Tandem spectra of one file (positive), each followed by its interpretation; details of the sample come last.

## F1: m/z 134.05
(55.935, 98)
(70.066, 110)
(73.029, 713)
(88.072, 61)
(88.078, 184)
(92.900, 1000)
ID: Reads as inorganic or metal-containing ion. This scan alone may not settle the call. Confidence 0.78. Retention time: 2.3 min.

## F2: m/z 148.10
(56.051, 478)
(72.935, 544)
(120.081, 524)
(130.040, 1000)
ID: Reads as inorganic or metal-containing ion. This scan alone may not settle the call. Confidence 0.78. Retention time: 2.3 min.

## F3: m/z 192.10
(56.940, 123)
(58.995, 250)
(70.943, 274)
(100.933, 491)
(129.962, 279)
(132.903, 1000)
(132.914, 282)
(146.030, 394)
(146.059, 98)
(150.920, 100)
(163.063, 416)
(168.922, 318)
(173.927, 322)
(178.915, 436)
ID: Reads as inorganic or metal-containing ion. This scan alone may not settle the call. Confidence 0.78. Retention time: 2.3 min.

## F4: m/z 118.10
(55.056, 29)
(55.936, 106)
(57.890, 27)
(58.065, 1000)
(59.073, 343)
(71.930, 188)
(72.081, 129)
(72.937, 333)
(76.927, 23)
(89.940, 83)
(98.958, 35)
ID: Not annotated. Retention time: 2.3 min.

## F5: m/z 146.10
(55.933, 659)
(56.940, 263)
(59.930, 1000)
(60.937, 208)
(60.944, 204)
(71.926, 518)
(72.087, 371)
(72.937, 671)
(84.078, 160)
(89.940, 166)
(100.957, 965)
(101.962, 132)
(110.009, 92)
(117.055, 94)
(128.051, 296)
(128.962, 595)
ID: Reads as inorganic or metal-containing ion. Confidence 0.80. Retention time: 2.4 min.

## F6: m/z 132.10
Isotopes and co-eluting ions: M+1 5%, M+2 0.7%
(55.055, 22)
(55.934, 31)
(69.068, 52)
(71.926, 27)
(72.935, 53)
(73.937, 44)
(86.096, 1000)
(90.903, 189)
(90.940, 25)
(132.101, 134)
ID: Fragments with one fitting formula: 86.096 C5H12N+. Retention time: 2.4 min.

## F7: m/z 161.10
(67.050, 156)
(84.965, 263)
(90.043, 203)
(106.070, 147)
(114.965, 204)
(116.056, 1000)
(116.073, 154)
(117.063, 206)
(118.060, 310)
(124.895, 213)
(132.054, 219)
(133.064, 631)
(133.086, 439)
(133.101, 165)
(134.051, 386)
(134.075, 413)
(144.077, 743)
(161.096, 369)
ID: Reads as inorganic or metal-containing ion. This scan alone may not settle the call. Confidence 0.78. Retention time: 2.4 min.

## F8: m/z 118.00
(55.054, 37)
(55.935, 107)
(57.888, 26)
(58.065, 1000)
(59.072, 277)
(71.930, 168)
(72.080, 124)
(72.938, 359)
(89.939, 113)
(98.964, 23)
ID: Reads as inorganic or metal-containing ion. Confidence 0.80. Retention time: 2.4 min.

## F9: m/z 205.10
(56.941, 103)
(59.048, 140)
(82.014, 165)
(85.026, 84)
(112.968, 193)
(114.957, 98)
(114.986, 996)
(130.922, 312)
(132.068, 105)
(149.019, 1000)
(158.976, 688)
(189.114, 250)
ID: Reads as inorganic or metal-containing ion. This scan alone may not settle the call. Confidence 0.78. Retention time: 2.4 min.

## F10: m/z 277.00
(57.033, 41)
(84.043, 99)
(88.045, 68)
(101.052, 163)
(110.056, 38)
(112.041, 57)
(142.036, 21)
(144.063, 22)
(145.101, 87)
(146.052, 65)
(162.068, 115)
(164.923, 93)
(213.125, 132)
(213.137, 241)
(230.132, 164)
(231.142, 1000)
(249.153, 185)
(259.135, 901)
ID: Reads as inorganic or metal-containing ion. This scan alone may not settle the call. Confidence 0.78. Retention time: 2.4 min.

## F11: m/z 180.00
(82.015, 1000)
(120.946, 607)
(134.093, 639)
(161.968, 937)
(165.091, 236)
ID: Reads as inorganic or metal-containing ion. This scan alone may not settle the call. Confidence 0.78. Retention time: 2.4 min.

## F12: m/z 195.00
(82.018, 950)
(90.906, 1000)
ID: Reads as inorganic or metal-containing ion. This scan alone may not settle the call. Confidence 0.78. Retention time: 2.4 min.

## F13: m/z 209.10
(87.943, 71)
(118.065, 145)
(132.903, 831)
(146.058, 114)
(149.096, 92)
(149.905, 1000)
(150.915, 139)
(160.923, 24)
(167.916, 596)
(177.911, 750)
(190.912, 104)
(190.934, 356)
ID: Reads as inorganic or metal-containing ion. Confidence 0.80. Retention time: 2.4 min.

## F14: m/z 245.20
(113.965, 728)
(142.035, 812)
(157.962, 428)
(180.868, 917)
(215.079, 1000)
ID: Reads as inorganic or metal-containing ion. This scan alone may not settle the call. Confidence 0.78. Retention time: 2.4 min.

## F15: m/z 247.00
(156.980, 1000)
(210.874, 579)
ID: Reads as inorganic or metal-containing ion. This scan alone may not settle the call. Confidence 0.78. Retention time: 2.4 min.

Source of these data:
Source: Mus musculus
Instrument: ABI Sciex 5600 TripleTOF
Sample metadata: material: serum; genotype: Ahr heterozygous (Ahr+/-); treatment: none (chow diet); chromatography: Reversed phase; ACQUITY UPLC BEH C18 (100 x 2.1mm,1.7um)
Project: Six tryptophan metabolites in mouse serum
